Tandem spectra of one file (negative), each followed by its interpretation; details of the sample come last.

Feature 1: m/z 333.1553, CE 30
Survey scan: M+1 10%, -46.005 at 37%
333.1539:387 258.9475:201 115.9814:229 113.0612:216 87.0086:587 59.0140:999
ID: Ion formula probably C15H25O8-. Elutes at 4.6 min.

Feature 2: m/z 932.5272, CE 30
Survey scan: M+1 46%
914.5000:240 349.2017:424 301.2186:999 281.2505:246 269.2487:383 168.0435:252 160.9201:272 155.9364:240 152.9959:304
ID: Ion formula probably C48H80NNaO13P-. This ion alone may not settle the call. Elutes at 3.7 min.

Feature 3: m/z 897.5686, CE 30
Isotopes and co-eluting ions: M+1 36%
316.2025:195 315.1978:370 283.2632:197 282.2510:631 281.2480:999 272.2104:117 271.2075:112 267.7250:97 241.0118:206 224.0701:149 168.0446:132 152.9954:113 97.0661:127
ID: Ion C48H83NO12P-, likely [M+CH3COO]- of C46H80NO10P; structure open. What was isolated is the M+1 isotope of that ion. Elutes at 5.5 min.

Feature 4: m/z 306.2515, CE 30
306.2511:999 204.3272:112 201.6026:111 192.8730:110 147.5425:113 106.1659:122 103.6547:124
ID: Composition C20H33O2-; not identified further. What was isolated is the M+1 isotope of that ion. Elutes at 4.7 min.

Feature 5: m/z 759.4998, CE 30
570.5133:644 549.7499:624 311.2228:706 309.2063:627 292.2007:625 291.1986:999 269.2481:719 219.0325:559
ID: Ion formula probably C40H73NO10P-. What was isolated is the M+1 isotope of that ion. Elutes at 5.9 min.

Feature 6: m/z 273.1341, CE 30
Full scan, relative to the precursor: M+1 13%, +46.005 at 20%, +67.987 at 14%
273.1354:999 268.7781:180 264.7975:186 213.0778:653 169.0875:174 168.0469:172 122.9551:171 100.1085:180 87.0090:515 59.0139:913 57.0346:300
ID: Composition C13H21O6-; not identified further. This scan alone may not settle the call. Elutes at 7.6 min.

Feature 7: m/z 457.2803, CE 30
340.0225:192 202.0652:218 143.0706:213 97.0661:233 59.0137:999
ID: Ion formula probably C24H41O8-. The spectrum may be mixed. Elutes at 7.0 min.

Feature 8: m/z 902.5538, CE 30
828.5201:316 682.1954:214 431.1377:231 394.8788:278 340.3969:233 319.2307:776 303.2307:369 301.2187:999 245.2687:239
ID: Ion formula probably C50H81NO11P-. Elutes at 5.2 min.

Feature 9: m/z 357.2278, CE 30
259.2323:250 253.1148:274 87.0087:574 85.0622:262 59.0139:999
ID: Ion formula probably C19H33O6-. The spectrum may be mixed. Elutes at 4.1 min.

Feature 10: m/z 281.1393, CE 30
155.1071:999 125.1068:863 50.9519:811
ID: Ion formula probably C15H21O5-. This ion alone may not settle the call. The spectrum may be mixed. Elutes at 5.9 min.

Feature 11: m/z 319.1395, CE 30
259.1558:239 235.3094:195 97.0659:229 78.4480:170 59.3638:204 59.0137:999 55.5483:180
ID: Ion formula probably C14H23O8-. This ion alone may not settle the call. The spectrum may be mixed. Elutes at 4.1 min.

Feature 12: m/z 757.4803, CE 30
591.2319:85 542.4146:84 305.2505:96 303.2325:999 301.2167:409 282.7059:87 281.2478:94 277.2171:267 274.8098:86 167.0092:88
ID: Ion formula probably C44H70O8P-. This ion alone may not settle the call. Elutes at 7.3 min.

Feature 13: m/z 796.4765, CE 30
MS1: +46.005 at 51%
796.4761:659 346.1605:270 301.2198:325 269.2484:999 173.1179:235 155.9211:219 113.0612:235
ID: Unknown. Elutes at 4.4 min.

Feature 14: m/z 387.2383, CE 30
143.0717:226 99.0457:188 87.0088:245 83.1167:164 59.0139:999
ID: Ion formula probably C20H35O7-. This ion alone may not settle the call. The spectrum may be mixed. Elutes at 7.1 min.

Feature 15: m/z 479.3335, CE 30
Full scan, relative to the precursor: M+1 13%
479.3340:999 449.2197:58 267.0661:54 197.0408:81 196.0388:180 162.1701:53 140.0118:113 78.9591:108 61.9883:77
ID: Composition C24H49NO6P-; not identified further. What was isolated is the M+1 isotope of that ion. Elutes at 5.0 min.

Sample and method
Species: Caenorhabditis elegans
Instrument: Thermo Orbitrap ID-X Tribrid
Time: day 1 adult
Genotype: wild type
Method: negative mode lipidomics, C18
Medium: NGM plates with OP50, 51 mM NaCl
Material: whole worms (day 1 adults)
This injection: sample source: C.Elegans tissue
Study: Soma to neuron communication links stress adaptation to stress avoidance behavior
